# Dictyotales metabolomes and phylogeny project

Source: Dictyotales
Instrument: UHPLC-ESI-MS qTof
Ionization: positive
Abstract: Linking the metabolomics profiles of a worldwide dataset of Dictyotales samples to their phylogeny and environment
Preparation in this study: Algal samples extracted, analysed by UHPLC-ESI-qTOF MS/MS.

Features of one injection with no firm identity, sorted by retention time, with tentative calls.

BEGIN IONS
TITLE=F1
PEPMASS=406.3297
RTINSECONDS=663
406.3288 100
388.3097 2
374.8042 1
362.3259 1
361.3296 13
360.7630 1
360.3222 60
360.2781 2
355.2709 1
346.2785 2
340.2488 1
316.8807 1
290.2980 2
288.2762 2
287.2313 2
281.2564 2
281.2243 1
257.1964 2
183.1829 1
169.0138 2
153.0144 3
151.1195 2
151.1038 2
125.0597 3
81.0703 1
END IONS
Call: Likely formula C23H45NO3 ([M+Na]+, ion C23H45NNaO3+). This ion alone may not settle the call. (p = 0.86).
Peak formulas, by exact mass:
  125.0597 C7H9O2+
  360.3222 C22H43NNaO+ (CH2O2 lost)
  406.3288 C23H45NNaO3+ precursor

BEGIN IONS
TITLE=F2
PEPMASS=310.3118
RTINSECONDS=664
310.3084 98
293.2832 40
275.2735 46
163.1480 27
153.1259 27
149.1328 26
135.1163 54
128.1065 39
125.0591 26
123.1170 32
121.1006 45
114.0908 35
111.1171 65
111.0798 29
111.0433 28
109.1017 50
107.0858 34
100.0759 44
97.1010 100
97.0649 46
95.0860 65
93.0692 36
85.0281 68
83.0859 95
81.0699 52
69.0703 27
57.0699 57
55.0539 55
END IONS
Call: A weak lead: FA 20:1 amide, C20H39NO, [M+H]+. This scan alone may not settle the call. (p = 0.67).
Peak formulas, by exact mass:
  55.0539 C4H7+
  57.0699 C4H9+
  69.0703 C5H9+
  81.0699 C6H9+
  83.0859 C6H11+
  93.0692 C7H9+
  95.0860 C7H11+
  97.0649 C6H9O+
  97.1010 C7H13+
  100.0759 C5H10NO+
  107.0858 C8H11+
  109.1017 C8H13+
  111.0798 C7H11O+ (C13H29N lost)
  111.1171 C8H15+ (C12H25NO lost)
  114.0908 C6H12NO+ (C14H28 lost)
  121.1006 C9H13+ (C11H27NO lost)
  123.1170 C9H15+ (C11H25NO lost)
  128.1065 C7H14NO+ (C13H26 lost)
  135.1163 C10H15+ (C10H25NO lost)
  149.1328 C11H17+ (C9H23NO lost)
  163.1480 C12H19+ (C8H21NO lost)
  275.2735 C20H35+ (H2O + NH3 lost)
  293.2832 C20H37O+ (NH3 lost)
  310.3084 C20H40NO+ precursor

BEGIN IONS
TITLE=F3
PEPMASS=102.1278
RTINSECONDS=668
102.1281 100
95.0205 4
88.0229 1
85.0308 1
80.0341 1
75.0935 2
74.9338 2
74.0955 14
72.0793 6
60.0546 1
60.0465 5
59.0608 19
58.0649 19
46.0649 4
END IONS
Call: Ion formula C6H16N+; adduct and structure open. Likely class: Organonitrogen compounds. This scan alone may not settle the call. (p = 0.93).
Peak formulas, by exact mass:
  46.0649 C2H8N+ (C4H8 lost)
  58.0649 C3H8N+ (C3H8 lost)
  74.0955 C4H12N+ (C2H4 lost)
  102.1281 C6H16N+ precursor

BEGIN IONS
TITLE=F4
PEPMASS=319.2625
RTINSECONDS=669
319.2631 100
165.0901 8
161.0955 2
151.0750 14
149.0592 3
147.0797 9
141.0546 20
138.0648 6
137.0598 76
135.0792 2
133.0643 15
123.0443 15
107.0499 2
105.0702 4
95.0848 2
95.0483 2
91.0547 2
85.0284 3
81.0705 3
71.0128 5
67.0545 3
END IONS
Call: Best ion formula, uncertain: C21H35O2+. (p = 0.84).
Peak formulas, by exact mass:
  67.0545 C5H7+
  71.0128 C3H3O2+
  81.0705 C6H9+
  85.0284 C4H5O2+
  105.0702 C8H9+
  123.0443 C7H7O2+ (C14H28 lost)
  133.0643 C9H9O+ (C12H26O lost)
  137.0598 C8H9O2+ (C13H26 lost)
  147.0797 C10H11O+ (C11H24O lost)
  151.0750 C9H11O2+ (C12H24 lost)
  165.0901 C10H13O2+ (C11H22 lost)
  319.2631 C21H35O2+ precursor

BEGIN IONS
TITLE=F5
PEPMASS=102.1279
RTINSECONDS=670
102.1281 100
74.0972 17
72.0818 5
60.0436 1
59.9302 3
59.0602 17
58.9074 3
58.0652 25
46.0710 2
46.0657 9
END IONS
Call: Tentatively Triethylamine, CCN(CC)CC (C6H15N, [M+H]+). Likely class: Organonitrogen compounds. This scan alone may not settle the call. (p = 0.61).
Chance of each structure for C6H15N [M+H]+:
  0.61 Triethylamine, CCN(CC)CC
  0.39 not listed
Peak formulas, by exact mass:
  46.0657 C2H8N+ (C4H8 lost)
  58.0652 C3H8N+ (C3H8 lost)
  74.0972 C4H12N+ (C2H4 lost)
  102.1281 C6H16N+ precursor

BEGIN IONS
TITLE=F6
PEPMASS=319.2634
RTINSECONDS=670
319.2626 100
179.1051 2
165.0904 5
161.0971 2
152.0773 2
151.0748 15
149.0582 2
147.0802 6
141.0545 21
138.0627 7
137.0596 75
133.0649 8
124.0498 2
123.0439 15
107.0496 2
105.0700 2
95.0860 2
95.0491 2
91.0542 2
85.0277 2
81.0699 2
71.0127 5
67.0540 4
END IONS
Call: Best ion formula, uncertain: C21H35O2+. (p = 0.84).
Peak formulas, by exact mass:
  67.0540 C5H7+
  71.0127 C3H3O2+
  123.0439 C7H7O2+ (C14H28 lost)
  133.0649 C9H9O+ (C12H26O lost)
  137.0596 C8H9O2+ (C13H26 lost)
  147.0802 C10H11O+ (C11H24O lost)
  151.0748 C9H11O2+ (C12H24 lost)
  165.0904 C10H13O2+ (C11H22 lost)
  319.2626 C21H35O2+ precursor

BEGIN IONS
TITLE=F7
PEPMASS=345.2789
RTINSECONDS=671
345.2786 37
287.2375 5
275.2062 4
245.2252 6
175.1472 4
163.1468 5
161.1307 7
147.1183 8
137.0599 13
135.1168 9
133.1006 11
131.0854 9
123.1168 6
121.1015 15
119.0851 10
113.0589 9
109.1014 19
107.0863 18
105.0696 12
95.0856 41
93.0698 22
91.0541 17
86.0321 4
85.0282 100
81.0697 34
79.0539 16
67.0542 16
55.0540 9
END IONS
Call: Best ion formula, uncertain: C23H37O2+. (p = 0.72).
Peak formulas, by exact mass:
  55.0540 C4H7+
  67.0542 C5H7+
  79.0539 C6H7+
  81.0697 C6H9+
  85.0282 C4H5O2+
  91.0541 C7H7+
  93.0698 C7H9+
  95.0856 C7H11+
  105.0696 C8H9+
  107.0863 C8H11+
  109.1014 C8H13+
  113.0589 C6H9O2+
  119.0851 C9H11+
  121.1015 C9H13+
  123.1168 C9H15+
  131.0854 C10H11+
  133.1006 C10H13+
  135.1168 C10H15+
  137.0599 C8H9O2+
  175.1472 C13H19+ (C10H18O2 lost)
  245.2252 C18H29+ (C5H8O2 lost)
  287.2375 C20H31O+ (C3H6O lost)
  345.2786 C23H37O2+ precursor

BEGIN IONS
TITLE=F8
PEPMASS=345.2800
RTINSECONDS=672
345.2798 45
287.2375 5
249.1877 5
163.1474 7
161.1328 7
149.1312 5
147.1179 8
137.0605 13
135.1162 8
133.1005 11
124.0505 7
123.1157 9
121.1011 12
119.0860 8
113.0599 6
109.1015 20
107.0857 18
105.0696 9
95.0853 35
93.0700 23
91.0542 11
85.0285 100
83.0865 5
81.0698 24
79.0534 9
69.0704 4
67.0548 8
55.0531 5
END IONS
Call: Best ion formula, uncertain: C23H37O2+. (p = 0.72).
Peak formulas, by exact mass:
  67.0548 C5H7+
  69.0704 C5H9+
  79.0534 C6H7+
  81.0698 C6H9+
  83.0865 C6H11+
  85.0285 C4H5O2+
  91.0542 C7H7+
  93.0700 C7H9+
  95.0853 C7H11+
  105.0696 C8H9+
  107.0857 C8H11+
  109.1015 C8H13+
  113.0599 C6H9O2+
  119.0860 C9H11+
  121.1011 C9H13+
  133.1005 C10H13+
  135.1162 C10H15+
  137.0605 C8H9O2+
  161.1328 C12H17+ (C11H20O2 lost)
  163.1474 C12H19+ (C11H18O2 lost)
  287.2375 C20H31O+ (C3H6O lost)
  345.2798 C23H37O2+ precursor

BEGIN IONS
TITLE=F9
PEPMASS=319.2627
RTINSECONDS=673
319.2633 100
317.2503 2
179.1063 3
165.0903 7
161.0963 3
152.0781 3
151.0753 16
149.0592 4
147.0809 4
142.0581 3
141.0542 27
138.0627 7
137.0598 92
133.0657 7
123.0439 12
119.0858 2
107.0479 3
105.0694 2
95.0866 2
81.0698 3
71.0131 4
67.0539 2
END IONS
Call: Best ion formula, uncertain: C21H35O2+. (p = 0.84).
Peak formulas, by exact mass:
  71.0131 C3H3O2+
  123.0439 C7H7O2+ (C14H28 lost)
  133.0657 C9H9O+ (C12H26O lost)
  137.0598 C8H9O2+ (C13H26 lost)
  147.0809 C10H11O+ (C11H24O lost)
  149.0592 C9H9O2+ (C12H26 lost)
  151.0753 C9H11O2+ (C12H24 lost)
  165.0903 C10H13O2+ (C11H22 lost)
  319.2633 C21H35O2+ precursor

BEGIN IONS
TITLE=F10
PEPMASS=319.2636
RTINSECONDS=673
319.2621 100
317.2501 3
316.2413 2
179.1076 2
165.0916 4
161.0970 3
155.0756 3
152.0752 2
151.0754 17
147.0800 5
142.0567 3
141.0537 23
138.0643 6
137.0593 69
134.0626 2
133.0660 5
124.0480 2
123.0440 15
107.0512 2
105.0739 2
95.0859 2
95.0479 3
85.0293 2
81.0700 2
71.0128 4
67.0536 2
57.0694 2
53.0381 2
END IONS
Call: Best ion formula, uncertain: C21H35O2+. (p = 0.84).
Peak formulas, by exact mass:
  71.0128 C3H3O2+
  123.0440 C7H7O2+ (C14H28 lost)
  137.0593 C8H9O2+ (C13H26 lost)
  147.0800 C10H11O+ (C11H24O lost)
  151.0754 C9H11O2+ (C12H24 lost)
  161.0970 C11H13O+ (C10H22O lost)
  165.0916 C10H13O2+ (C11H22 lost)
  319.2621 C21H35O2+ precursor

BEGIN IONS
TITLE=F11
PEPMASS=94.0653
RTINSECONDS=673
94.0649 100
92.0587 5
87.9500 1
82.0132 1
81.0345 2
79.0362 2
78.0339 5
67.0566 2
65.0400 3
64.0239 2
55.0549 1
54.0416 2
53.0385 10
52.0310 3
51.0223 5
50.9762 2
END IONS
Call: Ion formula C6H8N+; adduct and structure open. Likely class: Pyridines and derivatives. This scan alone may not settle the call. (p = 0.98).
Peak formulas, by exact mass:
  51.0223 C4H3+ (C2H5N lost)
  53.0385 C4H5+ (C2H3N lost)
  55.0549 C4H7+ (C2HN lost)
  78.0339 C5H4N+ (CH4 lost)

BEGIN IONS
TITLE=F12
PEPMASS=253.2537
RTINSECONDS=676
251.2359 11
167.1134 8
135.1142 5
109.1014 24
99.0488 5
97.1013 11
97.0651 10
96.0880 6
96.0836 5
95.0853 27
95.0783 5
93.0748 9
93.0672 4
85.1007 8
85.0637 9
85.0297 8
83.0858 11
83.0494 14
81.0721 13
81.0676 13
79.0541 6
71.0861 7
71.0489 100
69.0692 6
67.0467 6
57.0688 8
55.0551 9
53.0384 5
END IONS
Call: Likely formula C17H32O ([M+H]+, ion C17H33O+). This scan alone may not settle the call. (p = 0.74).
Chance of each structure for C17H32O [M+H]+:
  0.11 heptadec-6-en-2-one, CCCCCCCCCCC=CCCCC(C)=O
  0.04 2,5-dimethylpentadec-5-en-3-one, CCCCCCCCCC=C(C)CC(=O)C(C)C
  0.85 not listed
Peak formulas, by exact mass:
  53.0384 C4H5+
  55.0551 C4H7+ (C13H26O lost)
  69.0692 C5H9+ (C12H24O lost)
  71.0489 C4H7O+ (C13H26 lost)
  71.0861 C5H11+ (C12H22O lost)
  79.0541 C6H7+ (C11H26O lost)
  83.0494 C5H7O+ (C12H26 lost)
  83.0858 C6H11+ (C11H22O lost)
  85.1007 C6H13+ (C11H20O lost)
  95.0853 C7H11+ (C10H22O lost)
  97.0651 C6H9O+ (C11H24 lost)
  97.1013 C7H13+ (C10H20O lost)
  109.1014 C8H13+ (C9H20O lost)

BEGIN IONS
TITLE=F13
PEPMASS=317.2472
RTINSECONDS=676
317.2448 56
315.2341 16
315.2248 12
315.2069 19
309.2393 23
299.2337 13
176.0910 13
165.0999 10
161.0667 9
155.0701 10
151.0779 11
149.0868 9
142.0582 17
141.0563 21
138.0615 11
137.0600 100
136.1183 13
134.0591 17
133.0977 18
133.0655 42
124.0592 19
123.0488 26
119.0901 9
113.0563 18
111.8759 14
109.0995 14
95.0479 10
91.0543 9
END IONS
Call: By mass alone: 91.0543 C7H7+. Formula candidates: C21H33O2+, score 0.32. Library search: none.

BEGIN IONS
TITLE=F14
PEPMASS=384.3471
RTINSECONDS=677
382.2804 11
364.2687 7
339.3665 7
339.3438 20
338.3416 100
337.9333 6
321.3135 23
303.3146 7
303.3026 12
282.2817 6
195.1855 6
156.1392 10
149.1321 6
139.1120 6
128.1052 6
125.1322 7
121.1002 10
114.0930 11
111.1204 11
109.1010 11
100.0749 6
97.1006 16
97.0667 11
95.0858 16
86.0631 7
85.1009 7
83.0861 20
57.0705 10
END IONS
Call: Likely formula C23H45NO3 ([M+H]+, ion C23H46NO3+). This scan alone may not settle the call. (p = 0.91).
Peak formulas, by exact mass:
  57.0705 C4H9+
  83.0861 C6H11+
  85.1009 C6H13+
  95.0858 C7H11+
  97.1006 C7H13+
  100.0749 C5H10NO+
  109.1010 C8H13+
  121.1002 C9H13+
  125.1322 C9H17+
  139.1120 C9H15O+
  149.1321 C11H17+
  156.1392 C9H18NO+
  321.3135 C22H41O+ (CH5NO2 lost)
  338.3416 C22H44NO+ (CH2O2 lost)

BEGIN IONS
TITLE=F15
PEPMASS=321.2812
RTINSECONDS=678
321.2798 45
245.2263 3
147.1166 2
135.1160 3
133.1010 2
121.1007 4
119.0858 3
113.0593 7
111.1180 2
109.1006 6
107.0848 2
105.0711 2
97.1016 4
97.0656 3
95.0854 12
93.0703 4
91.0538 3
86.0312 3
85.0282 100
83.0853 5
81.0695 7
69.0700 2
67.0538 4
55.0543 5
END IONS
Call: By mass alone: 109.1006 C8H13+, 95.0854 C7H11+, 85.0282 C4H5O2+, 83.0853 C6H11+, 81.0695 C6H9+, 55.0543 C4H7+. No formula scored well. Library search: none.

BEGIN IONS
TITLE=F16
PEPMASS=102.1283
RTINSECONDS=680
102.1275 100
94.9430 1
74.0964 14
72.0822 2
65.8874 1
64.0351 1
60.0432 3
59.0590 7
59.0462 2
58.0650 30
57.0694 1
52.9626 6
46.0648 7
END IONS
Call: Likely Triethylamine, CCN(CC)CC (C6H15N, [M+H]+). Likely class: Organonitrogen compounds. (p = 0.81).
Chance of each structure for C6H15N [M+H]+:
  0.81 Triethylamine, CCN(CC)CC
  0.19 not listed
Peak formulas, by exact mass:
  46.0648 C2H8N+ (C4H8 lost)
  58.0650 C3H8N+ (C3H8 lost)
  74.0964 C4H12N+ (C2H4 lost)
  102.1275 C6H16N+ precursor

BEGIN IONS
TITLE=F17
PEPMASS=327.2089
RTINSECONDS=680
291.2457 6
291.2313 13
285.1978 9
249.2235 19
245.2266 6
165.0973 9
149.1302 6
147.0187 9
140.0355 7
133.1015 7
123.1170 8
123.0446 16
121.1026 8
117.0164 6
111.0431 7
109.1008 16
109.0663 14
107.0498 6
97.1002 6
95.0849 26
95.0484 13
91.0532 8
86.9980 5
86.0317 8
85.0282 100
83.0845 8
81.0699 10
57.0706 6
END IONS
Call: By mass alone: 133.1015 C10H13+, 123.1170 C9H15+, 123.0446 C7H7O2+, 109.1008 C8H13+, 107.0498 C7H7O+, 95.0849 C7H11+, 85.0282 C4H5O2+, 81.0699 C6H9+, 57.0706 C4H9+. No formula scored well. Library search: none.

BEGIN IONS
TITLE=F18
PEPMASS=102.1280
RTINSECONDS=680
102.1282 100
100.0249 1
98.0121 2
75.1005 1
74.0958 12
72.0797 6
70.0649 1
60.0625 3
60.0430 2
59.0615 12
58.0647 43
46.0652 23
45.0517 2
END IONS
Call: Best ion formula, uncertain: C6H16N+. This spectrum alone may not be enough to confirm it. (p = 0.54).
Chance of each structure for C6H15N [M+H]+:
  0.37 Triethylamine, CCN(CC)CC
  0.63 not listed
Peak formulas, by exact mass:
  46.0652 C2H8N+ (C4H8 lost)
  58.0647 C3H8N+ (C3H8 lost)
  74.0958 C4H12N+ (C2H4 lost)
  102.1282 C6H16N+ precursor

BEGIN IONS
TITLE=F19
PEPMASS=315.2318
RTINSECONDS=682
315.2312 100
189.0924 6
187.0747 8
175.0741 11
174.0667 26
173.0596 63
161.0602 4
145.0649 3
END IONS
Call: Likely formula C21H30O2 ([M+H]+, ion C21H31O2+). (p = 0.86).
Peak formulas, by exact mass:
  145.0649 C10H9O+ (C11H22O lost)
  161.0602 C10H9O2+ (C11H22 lost)
  173.0596 C11H9O2+ (C10H22 lost)
  174.0667 C11H10O2+•
  187.0747 C12H11O2+ (C9H20 lost)
  315.2312 C21H31O2+ precursor
